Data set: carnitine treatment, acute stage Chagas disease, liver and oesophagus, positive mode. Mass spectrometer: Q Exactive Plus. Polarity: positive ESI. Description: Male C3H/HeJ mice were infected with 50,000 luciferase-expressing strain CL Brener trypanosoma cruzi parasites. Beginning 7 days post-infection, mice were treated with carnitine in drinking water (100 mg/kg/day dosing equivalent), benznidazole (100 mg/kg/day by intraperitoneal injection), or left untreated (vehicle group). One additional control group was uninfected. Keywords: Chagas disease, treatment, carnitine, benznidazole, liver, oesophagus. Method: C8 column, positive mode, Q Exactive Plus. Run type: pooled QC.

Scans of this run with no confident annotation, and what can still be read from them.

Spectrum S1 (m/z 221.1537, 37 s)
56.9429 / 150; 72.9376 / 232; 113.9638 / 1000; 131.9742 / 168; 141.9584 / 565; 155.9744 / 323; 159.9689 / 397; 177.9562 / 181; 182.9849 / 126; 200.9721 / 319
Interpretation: Ion formula probably C14H21O2+. A better scan would help confirm this. Some main peaks are unassigned, so the spectrum may be mixed.

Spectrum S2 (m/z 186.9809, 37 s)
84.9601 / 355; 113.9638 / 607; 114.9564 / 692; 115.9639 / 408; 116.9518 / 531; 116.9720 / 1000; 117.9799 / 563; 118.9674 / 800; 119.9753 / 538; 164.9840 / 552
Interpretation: Reads as inorganic or metal-containing ion.

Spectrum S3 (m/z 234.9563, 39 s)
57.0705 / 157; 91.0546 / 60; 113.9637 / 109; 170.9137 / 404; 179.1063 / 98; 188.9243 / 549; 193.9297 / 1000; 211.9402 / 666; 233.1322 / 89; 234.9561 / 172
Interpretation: Reads as inorganic or metal-containing ion.

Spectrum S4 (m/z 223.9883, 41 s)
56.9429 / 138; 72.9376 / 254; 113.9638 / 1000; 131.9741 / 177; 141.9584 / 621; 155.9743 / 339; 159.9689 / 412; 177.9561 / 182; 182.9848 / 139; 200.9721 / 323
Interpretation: Reads as inorganic or metal-containing ion.

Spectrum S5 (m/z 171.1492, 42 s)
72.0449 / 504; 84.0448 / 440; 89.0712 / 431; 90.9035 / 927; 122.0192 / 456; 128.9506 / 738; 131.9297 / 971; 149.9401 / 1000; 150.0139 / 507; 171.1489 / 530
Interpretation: Ion formula probably C9H19N2O+. A better scan would help confirm this. Some main peaks are unassigned, so the spectrum may be mixed.

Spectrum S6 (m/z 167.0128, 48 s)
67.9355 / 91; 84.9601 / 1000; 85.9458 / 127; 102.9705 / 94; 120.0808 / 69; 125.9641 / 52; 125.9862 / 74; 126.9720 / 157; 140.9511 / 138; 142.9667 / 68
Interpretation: Reads as inorganic or metal-containing ion.

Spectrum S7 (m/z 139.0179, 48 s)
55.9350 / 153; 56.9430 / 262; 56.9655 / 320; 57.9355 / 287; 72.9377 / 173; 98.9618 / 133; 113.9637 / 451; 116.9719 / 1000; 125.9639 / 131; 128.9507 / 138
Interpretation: Reads as inorganic or metal-containing ion.

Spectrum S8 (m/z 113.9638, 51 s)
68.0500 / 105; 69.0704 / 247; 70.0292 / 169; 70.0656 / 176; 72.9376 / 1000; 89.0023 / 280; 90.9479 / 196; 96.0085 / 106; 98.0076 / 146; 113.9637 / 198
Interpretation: Likely iron adduct ion: FeC2H4NO+. A better scan would help confirm this.

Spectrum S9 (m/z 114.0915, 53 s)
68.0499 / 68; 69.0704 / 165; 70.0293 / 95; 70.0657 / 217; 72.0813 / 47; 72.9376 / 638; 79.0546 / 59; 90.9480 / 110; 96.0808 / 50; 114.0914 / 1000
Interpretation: Ion C6H12NO+, likely [M+H]+ of C6H11NO; structure open.

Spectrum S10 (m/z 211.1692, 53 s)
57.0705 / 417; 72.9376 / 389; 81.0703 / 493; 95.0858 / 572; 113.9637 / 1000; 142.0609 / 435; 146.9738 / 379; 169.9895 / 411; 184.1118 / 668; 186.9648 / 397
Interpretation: Ion formula probably C13H23O2+. Some main peaks are unassigned, so the spectrum may be mixed.

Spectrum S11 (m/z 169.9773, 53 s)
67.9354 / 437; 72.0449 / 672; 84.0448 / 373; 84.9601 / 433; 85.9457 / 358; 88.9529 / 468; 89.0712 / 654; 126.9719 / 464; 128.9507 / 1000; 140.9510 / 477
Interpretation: Reads as inorganic or metal-containing ion.

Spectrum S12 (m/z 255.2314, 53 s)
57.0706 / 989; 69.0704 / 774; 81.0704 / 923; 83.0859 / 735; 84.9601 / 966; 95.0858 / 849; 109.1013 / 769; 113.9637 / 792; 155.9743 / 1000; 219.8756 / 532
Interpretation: Ion formula C16H31O2+; adduct and structure open.
Peaks: m/z 57.0706 C4H9+; m/z 69.0704 C5H9+; m/z 81.0704 C6H9+; m/z 83.0859 C6H11+; m/z 95.0858 C7H11+; m/z 109.1013 C8H13+

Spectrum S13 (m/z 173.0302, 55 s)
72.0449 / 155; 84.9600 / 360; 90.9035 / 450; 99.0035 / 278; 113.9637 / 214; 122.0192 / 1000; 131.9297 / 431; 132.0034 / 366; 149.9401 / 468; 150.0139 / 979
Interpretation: Reads as inorganic or metal-containing ion.

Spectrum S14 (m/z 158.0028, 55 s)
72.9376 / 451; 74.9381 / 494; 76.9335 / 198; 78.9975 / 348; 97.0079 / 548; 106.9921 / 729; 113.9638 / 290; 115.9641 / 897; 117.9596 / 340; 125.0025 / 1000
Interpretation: Reads as inorganic or metal-containing ion. A better scan would help confirm this.

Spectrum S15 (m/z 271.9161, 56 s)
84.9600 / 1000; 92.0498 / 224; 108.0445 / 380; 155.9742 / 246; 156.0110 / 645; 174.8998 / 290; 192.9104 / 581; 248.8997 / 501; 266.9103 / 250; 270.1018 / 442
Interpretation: Reads as inorganic or metal-containing ion.
